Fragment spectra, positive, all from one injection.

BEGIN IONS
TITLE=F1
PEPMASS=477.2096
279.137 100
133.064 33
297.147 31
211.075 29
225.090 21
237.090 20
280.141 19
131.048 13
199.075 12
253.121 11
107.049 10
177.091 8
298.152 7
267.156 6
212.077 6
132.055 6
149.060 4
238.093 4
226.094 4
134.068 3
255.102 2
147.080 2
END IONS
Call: Tentative composition C25H33O9+. Confidence 0.51. It comes off at 3.4 min.
Fragment ions: 107.049: C7H7O+; 131.048: C9H7O+; 133.064: C9H9O+; 149.060: C9H9O2+; 177.091: C11H13O2+; 199.075: C13H11O2+; 211.075: C14H11O2+; 225.090: C15H13O2+; 237.090: C16H13O2+; 253.121: C17H17O2+; 267.156: C15H23O4+; 279.137: C19H19O2+; 297.147: C19H21O3+

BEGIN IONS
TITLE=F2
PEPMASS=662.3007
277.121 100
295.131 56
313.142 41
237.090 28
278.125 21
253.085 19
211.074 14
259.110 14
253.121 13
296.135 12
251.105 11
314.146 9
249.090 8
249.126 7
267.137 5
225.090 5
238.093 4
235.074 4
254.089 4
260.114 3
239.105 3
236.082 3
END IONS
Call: Tentative formulas, best first: C30H48NO15+ (score 0.10, explains 100%). It comes off at 3.3 min.

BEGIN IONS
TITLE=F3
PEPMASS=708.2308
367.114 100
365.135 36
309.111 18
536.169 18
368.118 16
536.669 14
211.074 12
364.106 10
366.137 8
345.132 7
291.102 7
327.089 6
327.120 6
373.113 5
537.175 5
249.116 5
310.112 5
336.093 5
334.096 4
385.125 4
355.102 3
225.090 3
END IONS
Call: Tentative formulas, best first: C36H38NO14+ (score 0.09, explains 94%). It comes off at 3.1 min.

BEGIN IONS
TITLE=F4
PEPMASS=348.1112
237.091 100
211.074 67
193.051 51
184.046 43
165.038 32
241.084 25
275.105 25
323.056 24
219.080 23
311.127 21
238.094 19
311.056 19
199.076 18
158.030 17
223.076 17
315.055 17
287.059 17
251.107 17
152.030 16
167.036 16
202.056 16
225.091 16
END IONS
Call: No annotation. It comes off at 3.5 min.

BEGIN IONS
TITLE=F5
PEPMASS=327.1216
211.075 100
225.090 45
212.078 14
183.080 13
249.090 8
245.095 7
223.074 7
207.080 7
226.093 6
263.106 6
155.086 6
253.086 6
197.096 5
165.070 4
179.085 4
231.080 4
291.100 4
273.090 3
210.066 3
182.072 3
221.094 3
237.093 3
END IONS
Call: C19H19O5+; most likely C19H18O5 as [M+H]+. No structure assigned. Confidence 0.87. It comes off at 3.1 min.
Possible structures for C19H18O5 [M+H]+ (probability): O=C1CCc2ccc(O)c(c2)-c2cc(ccc2O)CCC(=O)C1O 11%; other 89%
Fragment ions: 155.086: C12H11+; 183.080: C13H11O+; 197.096: C14H13O+; 207.080: C15H11O+; 211.075: C14H11O2+; 223.074: C15H11O2+; 225.090: C15H13O2+; 245.095: C18H13O+ (loss of CH6O4); 249.090: C17H13O2+ (loss of C2H6O3); 253.086: C16H13O3+ (loss of C3H6O2); 263.106: C18H15O2+ (loss of CH2O2 + H2O)

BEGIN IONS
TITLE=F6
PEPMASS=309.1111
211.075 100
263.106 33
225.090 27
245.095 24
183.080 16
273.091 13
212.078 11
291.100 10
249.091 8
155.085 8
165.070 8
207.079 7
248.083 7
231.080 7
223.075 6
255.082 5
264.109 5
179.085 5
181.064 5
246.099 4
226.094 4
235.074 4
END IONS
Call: C19H17O4+; most likely C19H16O4 as [M+H]+. No structure assigned. Confidence 0.77. It comes off at 3.1 min.
Possible structures for C19H16O4 [M+H]+ (probability): O=C1C=CC(=O)Cc2ccc(O)c(c2)-c2cc(ccc2O)CC1 (in silico) 9%; O=C1C=Cc2ccc(O)c(c2)-c2cc(ccc2O)CCC(=O)C1 (in silico) 4%; other 87%
Fragment ions: 155.085: C12H11+; 165.070: C13H9+; 179.085: C14H11+; 181.064: C13H9O+; 183.080: C13H11O+; 207.079: C15H11O+; 211.075: C14H11O2+ (loss of C5H6O2); 223.075: C15H11O2+ (loss of C4H6O2); 225.090: C15H13O2+ (loss of C4H4O2); 231.080: C17H11O+ (loss of C2H6O3); 235.074: C16H11O2+ (loss of C3H6O2); 245.095: C18H13O+ (loss of CH2O2 + H2O); 249.091: C17H13O2+ (loss of C2H4O2); 255.082: C19H11O+ (loss of 3 H2O); 263.106: C18H15O2+ (loss of CH2O2); 273.091: C19H13O2+ (loss of 2 H2O); 291.100: C19H15O3+ (loss of H2O)

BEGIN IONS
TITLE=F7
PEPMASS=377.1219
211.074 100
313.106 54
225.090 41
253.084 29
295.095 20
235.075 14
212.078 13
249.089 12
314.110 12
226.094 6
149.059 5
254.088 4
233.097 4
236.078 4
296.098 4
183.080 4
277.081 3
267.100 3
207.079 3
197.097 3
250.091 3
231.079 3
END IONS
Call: C19H21O8+; most likely C19H20O8 as [M+H]+. No structure assigned. Confidence 0.73. It comes off at 2.9 min.
Fragment ions: 149.059: C9H9O2+; 211.074: C14H11O2+; 225.090: C15H13O2+; 233.097: C17H13O+; 235.075: C16H11O2+; 249.089: C17H13O2+; 253.084: C16H13O3+; 295.095: C18H15O4+ (loss of CH6O4); 313.106: C18H17O5+ (loss of CH2O2 + H2O)

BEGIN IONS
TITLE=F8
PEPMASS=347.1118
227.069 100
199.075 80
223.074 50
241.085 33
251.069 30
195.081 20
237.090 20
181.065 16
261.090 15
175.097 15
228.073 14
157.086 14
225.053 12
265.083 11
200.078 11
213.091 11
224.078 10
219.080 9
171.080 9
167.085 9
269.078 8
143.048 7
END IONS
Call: Tentative composition C18H19O7+. Confidence 0.61. It comes off at 3.0 min.
Possible structures for C18H18O7 [M+H]+ (probability): COc1c2c(c(C=O)c3c(COC(C)=O)coc13)C(C)C1OC1C2O 14%; other 86%
Fragment ions: 143.048: C10H7O+; 157.086: C8H13O3+; 167.085: C13H11+; 171.080: C12H11O+; 181.065: C13H9O+; 195.081: C14H11O+; 199.075: C13H11O2+; 213.091: C14H13O2+; 219.080: C16H11O+; 223.074: C15H11O2+; 225.053: C14H9O3+; 227.069: C14H11O3+; 237.090: C16H13O2+; 241.085: C15H13O3+; 251.069: C16H11O3+ (loss of C2H8O4); 265.083: C17H13O3+ (loss of CH6O4); 269.078: C16H13O4+ (loss of C2H6O3)

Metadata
Species: Homo sapiens
MS platform: maXis
Study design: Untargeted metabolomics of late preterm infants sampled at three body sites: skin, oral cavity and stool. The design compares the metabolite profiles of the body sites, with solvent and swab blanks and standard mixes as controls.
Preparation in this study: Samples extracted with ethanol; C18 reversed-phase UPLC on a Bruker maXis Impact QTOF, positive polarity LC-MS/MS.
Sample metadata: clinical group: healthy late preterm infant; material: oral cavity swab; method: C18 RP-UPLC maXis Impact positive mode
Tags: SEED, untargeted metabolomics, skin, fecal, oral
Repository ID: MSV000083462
